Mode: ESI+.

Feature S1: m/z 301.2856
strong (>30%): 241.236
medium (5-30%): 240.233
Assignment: Tentative composition C17H37N2O2+. Much of the strong signal is not assigned to this ion. It comes off at 4.8 min.

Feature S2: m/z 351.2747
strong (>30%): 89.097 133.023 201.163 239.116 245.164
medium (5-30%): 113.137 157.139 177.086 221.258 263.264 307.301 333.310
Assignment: Composition C18H39O6+; not identified further. A better scan would help confirm this. Much of the strong signal is not assigned to this ion. It comes off at 4.8 min.

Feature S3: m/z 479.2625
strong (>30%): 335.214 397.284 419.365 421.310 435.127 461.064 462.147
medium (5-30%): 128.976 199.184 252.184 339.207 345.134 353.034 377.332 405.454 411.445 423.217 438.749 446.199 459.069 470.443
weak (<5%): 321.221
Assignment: Composition C24H40NaO8+; not identified further. Another ion of the same compound would help confirm this. Much of the strong signal is not assigned to this ion. It comes off at 4.9 min.

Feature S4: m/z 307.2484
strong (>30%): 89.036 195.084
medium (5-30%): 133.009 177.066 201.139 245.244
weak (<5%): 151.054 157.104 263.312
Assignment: Composition C16H35O5+; not identified further. A better scan would help confirm this. Much of the strong signal is not assigned to this ion. It comes off at 4.9 min.

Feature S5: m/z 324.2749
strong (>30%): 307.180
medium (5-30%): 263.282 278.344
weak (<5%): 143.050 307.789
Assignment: Composition C16H38NO5+; not identified further. Another ion of the same compound would help confirm this. Much of the strong signal is not assigned to this ion. It comes off at 4.9 min.

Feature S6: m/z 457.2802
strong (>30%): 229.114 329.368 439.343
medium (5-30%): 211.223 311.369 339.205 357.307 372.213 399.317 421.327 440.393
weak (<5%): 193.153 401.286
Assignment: Tentative composition C24H41O8+. A better scan would help confirm this. Much of the strong signal is not assigned to this ion. It comes off at 5.0 min.

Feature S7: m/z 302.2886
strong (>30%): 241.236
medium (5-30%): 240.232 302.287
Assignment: Composition C17H37N2O2+; not identified further. What was isolated is the M+1 isotope of that ion. It comes off at 5.0 min.

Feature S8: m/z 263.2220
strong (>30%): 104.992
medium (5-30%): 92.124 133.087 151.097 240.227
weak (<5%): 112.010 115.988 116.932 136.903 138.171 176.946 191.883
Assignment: Composition C14H31O4+; not identified further. A better scan would help confirm this. Much of the strong signal is not assigned to this ion. It comes off at 5.1 min.

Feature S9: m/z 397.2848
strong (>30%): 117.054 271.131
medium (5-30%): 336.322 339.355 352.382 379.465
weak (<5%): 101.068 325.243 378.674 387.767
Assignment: Tentative composition C25H37N2O2+. A better scan would help confirm this. Much of the strong signal is not assigned to this ion. It comes off at 5.2 min.

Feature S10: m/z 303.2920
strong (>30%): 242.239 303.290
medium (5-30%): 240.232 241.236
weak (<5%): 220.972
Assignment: Tentative composition C17H37N2O2+. What was isolated is the M+2 isotope of that ion. It comes off at 5.2 min.

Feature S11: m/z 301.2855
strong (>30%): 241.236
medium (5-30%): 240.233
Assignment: Composition C17H37N2O2+; not identified further. A better scan would help confirm this. Much of the strong signal is not assigned to this ion. It comes off at 5.2 min.

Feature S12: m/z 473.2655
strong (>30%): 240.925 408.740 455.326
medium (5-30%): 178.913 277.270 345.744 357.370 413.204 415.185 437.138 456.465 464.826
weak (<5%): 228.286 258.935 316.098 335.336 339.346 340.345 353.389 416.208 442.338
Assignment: Tentative composition C26H37N2O6+. A better scan would help confirm this. Much of the strong signal is not assigned to this ion. It comes off at 5.3 min.

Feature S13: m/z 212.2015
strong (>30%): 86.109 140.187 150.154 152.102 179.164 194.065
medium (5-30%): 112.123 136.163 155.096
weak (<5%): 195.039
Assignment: Tentative composition C13H26NO+. A better scan would help confirm this. Much of the strong signal is not assigned to this ion. It comes off at 5.4 min.

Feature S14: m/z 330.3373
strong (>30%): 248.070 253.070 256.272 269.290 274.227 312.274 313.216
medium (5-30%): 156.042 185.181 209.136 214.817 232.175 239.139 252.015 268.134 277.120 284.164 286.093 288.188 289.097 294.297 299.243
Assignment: Tentative composition C20H44NO2+. Much of the strong signal is not assigned to this ion. It comes off at 5.4 min.

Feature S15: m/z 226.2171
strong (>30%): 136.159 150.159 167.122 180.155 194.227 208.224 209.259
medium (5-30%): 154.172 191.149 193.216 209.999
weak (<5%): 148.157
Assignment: Tentative composition C14H28NO+. A better scan would help confirm this. Much of the strong signal is not assigned to this ion. It comes off at 5.4 min.

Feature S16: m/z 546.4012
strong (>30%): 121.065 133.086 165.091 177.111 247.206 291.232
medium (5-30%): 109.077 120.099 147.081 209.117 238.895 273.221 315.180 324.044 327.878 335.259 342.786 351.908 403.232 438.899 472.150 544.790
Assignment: Tentatively CCCCCCCCCc1ccc(OCCOCCOCCOCCOCCOCCOCCO)cc1 or a related isomer (C29H52O8, [M+NH4]+). It comes off at 5.5 min.
Chance of each structure for C29H52O8 [M+NH4]+: CCCCCCCCCc1ccc(OCCOCCOCCOCCOCCOCCOCCO)cc1, p=21% | CCCCCCC(C)(C)c1ccc(OCCOCCOCCOCCOCCOCCOCCO)cc1, p=17% | other, p=62%
Peaks: 121.065 C8H9O+ | 147.081 C10H11O+ | 165.091 C10H13O2+ | 209.117 C12H17O3+ | 247.206 C17H27O+ | 291.232 C19H31O2+ | 403.232 C20H35O8+

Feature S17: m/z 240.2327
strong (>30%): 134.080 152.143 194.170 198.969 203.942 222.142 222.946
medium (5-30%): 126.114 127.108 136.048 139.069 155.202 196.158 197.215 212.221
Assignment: Tentative composition C15H30NO+. A better scan would help confirm this. Much of the strong signal is not assigned to this ion. It comes off at 5.5 min.

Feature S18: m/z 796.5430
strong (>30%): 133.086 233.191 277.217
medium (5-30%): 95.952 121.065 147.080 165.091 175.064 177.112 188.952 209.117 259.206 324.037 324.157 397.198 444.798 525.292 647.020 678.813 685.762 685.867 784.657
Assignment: C40H78NO14+; most likely C40H74O14 as [M+NH4]+. No structure assigned. It comes off at 5.5 min.
Chance of each structure for C40H74O14 [M+NH4]+: Triton X-100.13, CC(C)(C)CC(C)(C)c1ccc(OCCOCCOCCOCCOCCOCCOCCOCCOCCOCCOCCOCCOCCO)cc1, p=46% | CCCCCCCCc1ccc(OCCOCCOCCOCCOCCOCCOCCOCCOCCOCCOCCOCCOCCO)cc1, p=13% | other, p=41%
Peaks: 121.065 C8H9O+ | 133.086 C6H13O3+ | 147.080 C10H11O+ | 165.091 C10H13O2+ | 177.112 C8H17O4+ | 188.952 CHO11+ | 209.117 C12H17O3+ | 233.191 C16H25O+ | 259.206 C18H27O+ | 277.217 C18H29O2+ | 525.292 C24H45O12+

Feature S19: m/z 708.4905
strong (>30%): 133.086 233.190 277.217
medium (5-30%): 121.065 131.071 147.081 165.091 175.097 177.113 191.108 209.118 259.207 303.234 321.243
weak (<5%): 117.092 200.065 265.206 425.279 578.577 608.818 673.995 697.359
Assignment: C36H70NO12+; most likely C36H66O12 as [M+NH4]+. No structure assigned. It comes off at 5.7 min.
Chance of each structure for C36H66O12 [M+NH4]+: Octoxynol-11, CC(C)(C)CC(C)(C)c1ccc(OCCOCCOCCOCCOCCOCCOCCOCCOCCOCCOCCO)cc1, p=44% | CCCCCCCCc1ccc(OCCOCCOCCOCCOCCOCCOCCOCCOCCOCCOCCO)cc1, p=20% | other, p=36%
Peaks: 121.065 C8H9O+ | 131.071 C6H11O3+ | 133.086 C6H13O3+ | 147.081 C10H11O+ | 165.091 C10H13O2+ | 175.097 C8H15O4+ | 177.113 C8H17O4+ | 191.108 C12H15O2+ | 209.118 C12H17O3+ | 233.190 C16H25O+ | 259.207 C18H27O+ | 277.217 C18H29O2+ | 321.243 C20H33O3+

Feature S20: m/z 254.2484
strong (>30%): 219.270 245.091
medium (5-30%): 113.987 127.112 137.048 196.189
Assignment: Tentative composition C16H32NO+. A better scan would help confirm this. Much of the strong signal is not assigned to this ion. It comes off at 5.7 min.

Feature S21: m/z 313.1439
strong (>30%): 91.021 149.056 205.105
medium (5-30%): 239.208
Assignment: Composition C19H21O4+; not identified further. A better scan would help confirm this. Much of the strong signal is not assigned to this ion. It comes off at 5.7 min.

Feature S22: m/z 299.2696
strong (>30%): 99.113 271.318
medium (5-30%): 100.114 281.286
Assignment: Composition C17H35N2O2+; not identified further. A better scan would help confirm this. Much of the strong signal is not assigned to this ion. It comes off at 5.8 min.

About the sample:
Source: Homo sapiens
MS platform: LTQ Orbitrap Velos
Preparation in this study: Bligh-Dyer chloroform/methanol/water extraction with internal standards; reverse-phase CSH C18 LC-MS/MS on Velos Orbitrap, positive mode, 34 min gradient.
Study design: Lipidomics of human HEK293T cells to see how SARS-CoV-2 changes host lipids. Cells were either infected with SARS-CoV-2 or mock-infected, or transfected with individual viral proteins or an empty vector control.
Sample metadata: material: cells; time: 48 h; treatment: viral protein NSP1 plasmid; strain: HEK293T
Study: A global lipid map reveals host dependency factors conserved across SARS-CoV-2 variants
